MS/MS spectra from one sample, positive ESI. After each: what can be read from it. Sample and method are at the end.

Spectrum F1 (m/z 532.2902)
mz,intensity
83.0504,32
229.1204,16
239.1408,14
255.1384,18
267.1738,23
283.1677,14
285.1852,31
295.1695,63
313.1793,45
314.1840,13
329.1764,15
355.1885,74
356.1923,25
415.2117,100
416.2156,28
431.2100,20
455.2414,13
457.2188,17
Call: Ranked ion formulas (unconfirmed): C29H42NO8+ (score 0.30, explains 95%). Retention time: 3.6 min.

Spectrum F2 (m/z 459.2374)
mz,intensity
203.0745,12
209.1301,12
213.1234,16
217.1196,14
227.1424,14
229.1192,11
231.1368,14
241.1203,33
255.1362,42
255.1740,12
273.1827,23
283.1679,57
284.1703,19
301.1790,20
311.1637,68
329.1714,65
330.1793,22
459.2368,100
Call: Ion formula probably C26H35O7+. Retention time: 3.8 min.
Peak formulas, by exact mass: 459.2368 C26H35O7+ (precursor); 329.1714 C20H25O4+ (loss of C6H10O3); 311.1637 C20H23O3+ (loss of C6H12O4); 301.1790 C19H25O3+ (loss of C7H10O4); 283.1679 C19H23O2+ (loss of C7H12O5); 273.1827 C18H25O2+ (loss of C8H10O5); 255.1740 C18H23O+; 255.1362 C17H19O2+; 241.1203 C16H17O2+; 231.1368 C15H19O2+; 229.1192 C15H17O2+; 227.1424 C16H19O+; 217.1196 C14H17O2+; 209.1301 C16H17+

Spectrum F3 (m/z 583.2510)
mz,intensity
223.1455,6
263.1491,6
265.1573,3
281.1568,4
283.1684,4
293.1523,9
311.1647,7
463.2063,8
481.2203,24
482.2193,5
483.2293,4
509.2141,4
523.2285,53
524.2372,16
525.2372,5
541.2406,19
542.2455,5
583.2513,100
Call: Ion formula probably C30H40NaO10+. Retention time: 3.8 min.
Peak formulas, by exact mass: 583.2513 C30H40NaO10+ (precursor); 541.2406 C28H38NaO9+ (loss of C2H2O); 523.2285 C28H36NaO8+ (loss of C2H4O2); 483.2293 C26H36NaO7+ (loss of C4H4O3); 281.1568 C12H25O7+; 263.1491 C12H23O6+

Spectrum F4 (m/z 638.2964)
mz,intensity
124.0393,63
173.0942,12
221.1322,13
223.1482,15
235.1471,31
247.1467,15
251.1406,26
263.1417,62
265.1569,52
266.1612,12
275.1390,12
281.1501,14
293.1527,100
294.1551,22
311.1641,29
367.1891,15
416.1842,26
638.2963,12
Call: [M+H]+ of C35H43NO10; a weak lead is C=C(C)C1C=CC(OC(=O)c2cccnc2)C23COC(C)(C(=O)C4(OC(C)=O)CC(C)C(OC(=O)CCC)C4C2OC(=O)CC)C13 or something close to it. Retention time: 3.7 min.
Candidates for C35H43NO10 [M+H]+, with the chance of each: C=C(C)C1C=CC(OC(=O)c2cccnc2)C23COC(C)(C(=O)C4(OC(C)=O)CC(C)C(OC(=O)CC)C4C2OC(=O)CCC)C13, p=0.10; C=C(C)C1C=CC(OC(=O)c2ccccn2)C23COC(C)(C(=O)C4(OC(C)=O)CC(C)C(OC(=O)CC)C4C2OC(=O)CCC)C13, p=0.05; C=C(C)C1C=CC(OC(=O)c2cccnc2)C23COC(C)(C(=O)C4(OC(C)=O)CC(C)C(OC(=O)CCC)C4C2OC(=O)CC)C13, p=0.05; C=C(C)C1C=CC(OC(=O)c2ccccn2)C23COC(C)(C(=O)C4(OC(C)=O)CC(C)C(OC(=O)CCC)C4C2OC(=O)CC)C13, p=0.04; none of these, p=0.76
Peak formulas, by exact mass: 638.2963 C35H44NO10+ (precursor); 416.1842 C26H26NO4+; 367.1891 C23H27O4+; 311.1641 C20H23O3+; 293.1527 C20H21O2+; 281.1501 C19H21O2+; 265.1569 C19H21O+; 263.1417 C19H19O+; 251.1406 C18H19O+; 247.1467 C19H19+; 235.1471 C18H19+; 223.1482 C17H19+; 221.1322 C17H17+; 173.0942 C12H13O+; 124.0393 C6H6NO2+

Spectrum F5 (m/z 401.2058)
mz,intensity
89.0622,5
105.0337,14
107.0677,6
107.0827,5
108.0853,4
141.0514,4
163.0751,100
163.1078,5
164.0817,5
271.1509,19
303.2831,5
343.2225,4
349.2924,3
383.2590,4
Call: Ion formula probably C22H29N2O5+. Another ion of the same compound would help confirm this. Retention time: 3.7 min.
Peak formulas, by exact mass: 271.1509 C14H23O5+ (loss of C8H6N2); 163.1078 C6H15N2O3+; 163.0751 C10H11O2+; 107.0827 C3H11N2O2+; 105.0337 C7H5O+

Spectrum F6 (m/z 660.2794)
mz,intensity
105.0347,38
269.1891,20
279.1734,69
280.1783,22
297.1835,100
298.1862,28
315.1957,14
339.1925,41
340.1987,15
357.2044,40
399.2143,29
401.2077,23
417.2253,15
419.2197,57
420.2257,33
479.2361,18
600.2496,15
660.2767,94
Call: Ranked ion formulas (unconfirmed): C30H47NO13P+ (score 0.21, explains 100%); C37H42NO10+ (score 0.16, explains 96%). Retention time: 3.8 min.

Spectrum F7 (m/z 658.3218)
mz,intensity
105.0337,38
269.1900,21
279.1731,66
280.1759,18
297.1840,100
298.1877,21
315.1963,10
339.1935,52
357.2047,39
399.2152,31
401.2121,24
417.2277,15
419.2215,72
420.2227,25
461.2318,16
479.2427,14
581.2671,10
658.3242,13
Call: Ion formula C35H48NO11+; adduct and structure open. This scan alone may not settle the call. Retention time: 3.9 min.
Peak formulas, by exact mass: 658.3242 C35H48NO11+ (precursor); 581.2671 C33H41O9+ (loss of C2H7NO2); 461.2318 C29H33O5+ (loss of C6H15NO6); 419.2215 C27H31O4+; 399.2152 C24H31O5+; 357.2047 C22H29O4+; 339.1935 C22H27O3+; 315.1963 C20H27O3+; 297.1840 C20H25O2+; 279.1731 C20H23O+; 269.1900 C19H25O+; 105.0337 C7H5O+

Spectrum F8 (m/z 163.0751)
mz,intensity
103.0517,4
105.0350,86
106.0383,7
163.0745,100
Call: Ion formula C10H11O2+; adduct and structure open. This scan alone may not settle the call. Retention time: 3.8 min.
Candidates for C10H10O2 [M+H]+, with the chance of each: Benzoylacetone, CC(=O)CC(=O)c1ccccc1, p=0.44; Allyl benzoate, C=CCOC(=O)c1ccccc1, p=0.09; none of these, p=0.47
Peak formulas, by exact mass: 163.0745 C10H11O2+ (precursor); 105.0350 C7H5O+ (loss of C3H6O)

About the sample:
Source: Euphorbia segetalis
MS platform: Maxis II q-TOF
Preparation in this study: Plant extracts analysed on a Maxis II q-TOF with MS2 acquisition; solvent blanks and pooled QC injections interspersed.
Sample metadata: material: stem
Study: Various plant parts
